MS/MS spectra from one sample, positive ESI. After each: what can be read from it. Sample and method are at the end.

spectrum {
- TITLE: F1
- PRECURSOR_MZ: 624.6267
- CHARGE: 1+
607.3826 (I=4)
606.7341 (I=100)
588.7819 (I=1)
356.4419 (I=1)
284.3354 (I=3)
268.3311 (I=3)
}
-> The ion is C40H82NO3+. A better scan would help confirm this. Some main peaks are unassigned, so the spectrum may be mixed. RT = 64.6 min

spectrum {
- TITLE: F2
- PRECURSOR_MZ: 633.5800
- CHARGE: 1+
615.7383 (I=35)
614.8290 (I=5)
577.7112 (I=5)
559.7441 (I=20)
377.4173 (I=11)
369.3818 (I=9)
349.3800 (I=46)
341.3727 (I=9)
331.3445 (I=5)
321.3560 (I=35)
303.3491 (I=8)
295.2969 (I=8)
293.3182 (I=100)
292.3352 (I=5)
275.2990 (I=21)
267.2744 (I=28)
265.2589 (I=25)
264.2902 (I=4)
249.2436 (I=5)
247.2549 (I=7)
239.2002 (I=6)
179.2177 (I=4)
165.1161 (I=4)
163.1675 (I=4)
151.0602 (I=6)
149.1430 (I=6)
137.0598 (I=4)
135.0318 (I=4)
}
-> Ion formula probably C41H77O4+. A better scan would help confirm this. RT = 65.4 min

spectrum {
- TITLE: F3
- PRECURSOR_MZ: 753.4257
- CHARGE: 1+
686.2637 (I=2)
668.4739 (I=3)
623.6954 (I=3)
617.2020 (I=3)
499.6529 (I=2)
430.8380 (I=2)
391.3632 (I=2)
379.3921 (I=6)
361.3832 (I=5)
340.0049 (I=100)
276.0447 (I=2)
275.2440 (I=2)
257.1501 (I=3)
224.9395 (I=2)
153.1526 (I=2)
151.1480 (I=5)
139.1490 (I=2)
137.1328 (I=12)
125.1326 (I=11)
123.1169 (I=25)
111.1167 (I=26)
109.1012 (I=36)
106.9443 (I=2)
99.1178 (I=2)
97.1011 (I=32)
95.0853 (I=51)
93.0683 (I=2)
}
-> Fragments with one fitting formula: 151.1480 C11H19+, 137.1328 C10H17+, 125.1326 C9H17+, 123.1169 C9H15+, 111.1167 C8H15+, 109.1012 C8H13+, 97.1011 C7H13+, 95.0853 C7H11+. RT = 64.2 min

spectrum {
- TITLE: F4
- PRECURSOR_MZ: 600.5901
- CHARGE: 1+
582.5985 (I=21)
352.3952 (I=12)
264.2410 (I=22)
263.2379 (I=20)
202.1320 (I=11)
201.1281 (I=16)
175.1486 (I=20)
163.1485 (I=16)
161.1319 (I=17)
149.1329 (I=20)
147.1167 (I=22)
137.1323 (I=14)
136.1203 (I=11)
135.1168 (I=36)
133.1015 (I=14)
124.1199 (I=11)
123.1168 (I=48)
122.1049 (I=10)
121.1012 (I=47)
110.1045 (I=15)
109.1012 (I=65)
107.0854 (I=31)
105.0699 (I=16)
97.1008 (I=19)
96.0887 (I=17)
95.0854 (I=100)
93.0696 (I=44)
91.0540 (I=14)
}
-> Ion formula probably C37H78NO4+. A better scan would help confirm this. RT = 65.6 min.
Fragment ions: 91.0540 = C7H7+; 93.0696 = C7H9+; 95.0854 = C7H11+; 97.1008 = C7H13+; 105.0699 = C8H9+; 107.0854 = C8H11+; 109.1012 = C8H13+; 121.1012 = C9H13+; 123.1168 = C9H15+; 133.1015 = C10H13+; 135.1168 = C10H15+; 137.1323 = C10H17+; 147.1167 = C11H15+; 149.1329 = C11H17+; 161.1319 = C12H17+; 163.1485 = C12H19+; 175.1486 = C13H19+; 263.2379 = C18H31O+; 352.3952 = C24H50N+

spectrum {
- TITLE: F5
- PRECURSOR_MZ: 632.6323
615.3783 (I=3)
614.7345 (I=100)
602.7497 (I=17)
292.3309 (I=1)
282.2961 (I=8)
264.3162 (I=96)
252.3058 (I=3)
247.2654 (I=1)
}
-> Ion formula probably C42H82NO2+. A better scan would help confirm this. Some main peaks are unassigned, so the spectrum may be mixed. RT = 65.7 min

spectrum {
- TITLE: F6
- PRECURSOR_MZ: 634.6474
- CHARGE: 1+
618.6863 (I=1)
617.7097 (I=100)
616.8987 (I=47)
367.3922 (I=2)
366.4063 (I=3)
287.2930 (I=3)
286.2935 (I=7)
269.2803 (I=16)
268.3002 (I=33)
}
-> Ion formula probably C42H84NO2+. A better scan would help confirm this. Some main peaks are unassigned, so the spectrum may be mixed. RT = 65.5 min

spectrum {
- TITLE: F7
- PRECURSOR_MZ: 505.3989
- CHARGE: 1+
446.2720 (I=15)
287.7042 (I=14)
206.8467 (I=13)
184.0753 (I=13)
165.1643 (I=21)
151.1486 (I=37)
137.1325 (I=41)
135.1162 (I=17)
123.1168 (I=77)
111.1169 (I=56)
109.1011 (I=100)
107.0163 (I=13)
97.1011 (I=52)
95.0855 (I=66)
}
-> Ion formula probably C30H53N2O4+. A better scan would help confirm this. RT = 64.7 min.
Fragment ions: 95.0855 = C7H11+; 97.1011 = C7H13+; 109.1011 = C8H13+; 111.1169 = C8H15+; 123.1168 = C9H15+; 135.1162 = C10H15+; 137.1325 = C10H17+; 151.1486 = C11H19+; 165.1643 = C12H21+; 184.0753 = C12H10NO+

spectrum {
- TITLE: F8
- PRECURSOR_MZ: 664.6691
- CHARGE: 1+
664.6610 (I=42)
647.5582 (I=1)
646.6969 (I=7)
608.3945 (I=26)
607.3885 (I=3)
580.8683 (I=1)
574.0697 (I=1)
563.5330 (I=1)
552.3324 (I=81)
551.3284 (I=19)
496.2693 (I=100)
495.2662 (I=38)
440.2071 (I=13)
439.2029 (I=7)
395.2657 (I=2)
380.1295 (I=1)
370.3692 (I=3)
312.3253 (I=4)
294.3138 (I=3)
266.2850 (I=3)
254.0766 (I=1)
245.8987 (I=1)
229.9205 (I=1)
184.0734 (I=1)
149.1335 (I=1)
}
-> Reads as inorganic or metal-containing ion. A better scan would help confirm this. RT = 64.2 min

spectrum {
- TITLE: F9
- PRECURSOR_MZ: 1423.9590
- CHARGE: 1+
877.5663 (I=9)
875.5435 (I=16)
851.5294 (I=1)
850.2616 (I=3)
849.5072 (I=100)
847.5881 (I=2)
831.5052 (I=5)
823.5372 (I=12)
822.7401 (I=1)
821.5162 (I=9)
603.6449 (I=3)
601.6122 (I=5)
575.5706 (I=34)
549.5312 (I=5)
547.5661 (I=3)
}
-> Ion formula probably C77H142NaO17P2+. A better scan would help confirm this. Some main peaks are unassigned, so the spectrum may be mixed. RT = 65.7 min

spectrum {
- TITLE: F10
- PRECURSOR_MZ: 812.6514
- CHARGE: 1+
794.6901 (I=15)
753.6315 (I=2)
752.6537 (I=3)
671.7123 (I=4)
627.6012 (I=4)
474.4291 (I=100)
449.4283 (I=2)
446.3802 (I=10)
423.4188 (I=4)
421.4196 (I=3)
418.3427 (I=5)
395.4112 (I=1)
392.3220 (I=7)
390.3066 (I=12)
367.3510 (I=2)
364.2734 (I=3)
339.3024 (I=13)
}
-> C47H91NO7P+; most likely C47H90NO7P as [M+H]+. No structure assigned. Class: Glycerophospholipids. A better scan would help confirm this. RT = 65.0 min.
Fragment ions: 423.4188 = C28H55O2+; 446.3802 = C32H48N+; 474.4291 = C31H56NO2+

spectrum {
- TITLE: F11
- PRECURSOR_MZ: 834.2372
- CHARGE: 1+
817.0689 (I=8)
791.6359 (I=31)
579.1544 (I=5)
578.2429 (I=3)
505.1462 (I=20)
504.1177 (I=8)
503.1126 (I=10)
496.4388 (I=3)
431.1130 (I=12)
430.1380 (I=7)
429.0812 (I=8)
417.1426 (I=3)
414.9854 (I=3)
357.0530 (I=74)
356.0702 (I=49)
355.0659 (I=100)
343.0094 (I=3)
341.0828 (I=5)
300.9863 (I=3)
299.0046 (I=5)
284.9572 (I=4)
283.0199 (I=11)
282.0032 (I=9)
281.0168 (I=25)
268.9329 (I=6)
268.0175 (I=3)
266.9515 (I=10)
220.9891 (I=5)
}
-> Reads as siloxane background ion. A better scan would help confirm this. RT = 65.2 min

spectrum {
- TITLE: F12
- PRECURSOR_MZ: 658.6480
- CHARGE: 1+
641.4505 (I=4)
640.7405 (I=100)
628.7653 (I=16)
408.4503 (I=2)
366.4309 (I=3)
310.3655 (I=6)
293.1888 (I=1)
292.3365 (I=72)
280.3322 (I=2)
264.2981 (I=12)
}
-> The ion is C44H84NO2+. A better scan would help confirm this. Some main peaks are unassigned, so the spectrum may be mixed. RT = 65.6 min

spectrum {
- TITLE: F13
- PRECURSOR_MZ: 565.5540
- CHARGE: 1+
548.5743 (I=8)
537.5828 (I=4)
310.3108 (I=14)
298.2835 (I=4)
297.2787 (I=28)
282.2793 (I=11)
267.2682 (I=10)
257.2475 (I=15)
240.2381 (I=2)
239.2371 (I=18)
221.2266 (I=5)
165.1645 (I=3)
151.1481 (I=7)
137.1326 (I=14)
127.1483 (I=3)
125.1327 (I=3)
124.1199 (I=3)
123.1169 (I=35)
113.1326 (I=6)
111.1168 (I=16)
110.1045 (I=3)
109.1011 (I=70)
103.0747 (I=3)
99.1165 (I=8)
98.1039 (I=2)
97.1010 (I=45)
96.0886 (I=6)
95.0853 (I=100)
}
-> Ion formula probably C37H73O3+. Another ion of the same compound would help confirm this. RT = 65.2 min.
Fragment ions: 95.0853 = C7H11+; 97.1010 = C7H13+; 99.1165 = C7H15+; 109.1011 = C8H13+; 111.1168 = C8H15+; 113.1326 = C8H17+; 123.1169 = C9H15+; 137.1326 = C10H17+; 151.1481 = C11H19+; 221.2266 = C16H29+; 239.2371 = C16H31O+; 257.2475 = C16H33O2+; 267.2682 = C18H35O+; 297.2787 = C19H37O2+

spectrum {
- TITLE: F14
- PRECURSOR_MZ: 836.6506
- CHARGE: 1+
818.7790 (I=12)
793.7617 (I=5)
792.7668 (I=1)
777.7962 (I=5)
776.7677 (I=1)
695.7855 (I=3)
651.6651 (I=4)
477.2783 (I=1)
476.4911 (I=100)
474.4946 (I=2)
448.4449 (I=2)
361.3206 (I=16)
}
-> The ion is C49H91NO7P+. A better scan would help confirm this. RT = 65.6 min

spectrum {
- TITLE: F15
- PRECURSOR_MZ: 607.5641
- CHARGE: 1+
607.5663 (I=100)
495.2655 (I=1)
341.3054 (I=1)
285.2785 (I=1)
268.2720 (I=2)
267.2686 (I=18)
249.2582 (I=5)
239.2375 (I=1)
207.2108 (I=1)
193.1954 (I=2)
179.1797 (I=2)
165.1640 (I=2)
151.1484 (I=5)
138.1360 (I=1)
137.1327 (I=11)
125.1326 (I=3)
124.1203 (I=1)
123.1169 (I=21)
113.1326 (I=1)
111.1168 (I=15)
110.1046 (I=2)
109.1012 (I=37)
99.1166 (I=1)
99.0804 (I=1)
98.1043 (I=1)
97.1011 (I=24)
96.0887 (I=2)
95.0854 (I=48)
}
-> The ion is C39H75O4+. Class: Glycerolipids. RT = 65.2 min.
Fragment ions: 95.0854 = C7H11+; 97.1011 = C7H13+; 109.1012 = C8H13+; 111.1168 = C8H15+; 123.1169 = C9H15+; 125.1326 = C9H17+; 137.1327 = C10H17+; 151.1484 = C11H19+; 165.1640 = C12H21+; 249.2582 = C18H33+; 267.2686 = C18H35O+; 607.5663 = precursor

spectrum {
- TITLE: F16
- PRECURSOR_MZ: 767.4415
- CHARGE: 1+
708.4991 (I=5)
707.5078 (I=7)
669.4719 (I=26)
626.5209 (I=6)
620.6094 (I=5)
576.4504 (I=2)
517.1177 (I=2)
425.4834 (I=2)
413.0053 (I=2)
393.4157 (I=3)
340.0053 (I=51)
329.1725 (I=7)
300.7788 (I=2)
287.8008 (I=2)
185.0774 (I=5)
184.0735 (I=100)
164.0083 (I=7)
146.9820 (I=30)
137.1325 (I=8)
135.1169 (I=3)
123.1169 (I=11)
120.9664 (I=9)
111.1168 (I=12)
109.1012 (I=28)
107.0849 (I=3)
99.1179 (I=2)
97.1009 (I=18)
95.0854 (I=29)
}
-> Fragments with one fitting formula: 137.1325 C10H17+, 123.1169 C9H15+, 111.1168 C8H15+, 109.1012 C8H13+, 97.1009 C7H13+, 95.0854 C7H11+. RT = 65.3 min

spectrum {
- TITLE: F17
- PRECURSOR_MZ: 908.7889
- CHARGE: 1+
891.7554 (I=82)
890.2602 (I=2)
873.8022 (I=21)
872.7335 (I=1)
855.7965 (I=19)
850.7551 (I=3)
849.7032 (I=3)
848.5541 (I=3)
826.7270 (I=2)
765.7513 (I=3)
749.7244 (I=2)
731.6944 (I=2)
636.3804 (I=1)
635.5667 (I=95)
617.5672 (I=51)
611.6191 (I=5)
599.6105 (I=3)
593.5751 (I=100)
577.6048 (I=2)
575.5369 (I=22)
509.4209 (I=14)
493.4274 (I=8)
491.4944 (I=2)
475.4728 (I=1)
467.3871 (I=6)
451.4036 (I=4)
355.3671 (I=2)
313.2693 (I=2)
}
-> Ion formula probably C55H106NO8+. A better scan would help confirm this. RT = 65.5 min

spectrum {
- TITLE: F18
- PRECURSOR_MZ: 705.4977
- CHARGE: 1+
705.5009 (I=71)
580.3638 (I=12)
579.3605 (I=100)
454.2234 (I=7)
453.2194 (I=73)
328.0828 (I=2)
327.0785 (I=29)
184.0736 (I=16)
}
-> Ion formula probably C45H70O4P+. A better scan would help confirm this. RT = 64.8 min.
Chance of each structure for C45H69O4P [M+H]+: tris(4-nonylphenyl) phosphate, CCCCCCCCCc1ccc(OP(=O)(Oc2ccc(CCCCCCCCC)cc2)Oc2ccc(CCCCCCCCC)cc2)cc1 0.05; tris(2-nonylphenyl) phosphate, CCCCCCCCCc1ccccc1OP(=O)(Oc1ccccc1CCCCCCCCC)Oc1ccccc1CCCCCCCCC 0.05; none of these 0.90
Fragment ions: 327.0785 = C18H16O4P+; 453.2194 = C27H34O4P+; 579.3605 = C36H52O4P+ (C9H18 lost); 705.5009 = precursor

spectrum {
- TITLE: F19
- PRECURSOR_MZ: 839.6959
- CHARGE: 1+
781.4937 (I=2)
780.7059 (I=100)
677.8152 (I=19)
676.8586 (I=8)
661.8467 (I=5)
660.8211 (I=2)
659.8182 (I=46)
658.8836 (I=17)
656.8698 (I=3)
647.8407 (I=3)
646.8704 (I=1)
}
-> Ion formula probably C47H97N2NaO6P+. A better scan would help confirm this. RT = 64.4 min

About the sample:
Organism: Homo sapiens
MS platform: LTQ Orbitrap Velos
Preparation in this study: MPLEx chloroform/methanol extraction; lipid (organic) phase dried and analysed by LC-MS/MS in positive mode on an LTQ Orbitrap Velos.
Method: lipidomics, positive mode
Time: 0 hours
Treatment: mock infection
Material: Calu-3 2B4 cells
Data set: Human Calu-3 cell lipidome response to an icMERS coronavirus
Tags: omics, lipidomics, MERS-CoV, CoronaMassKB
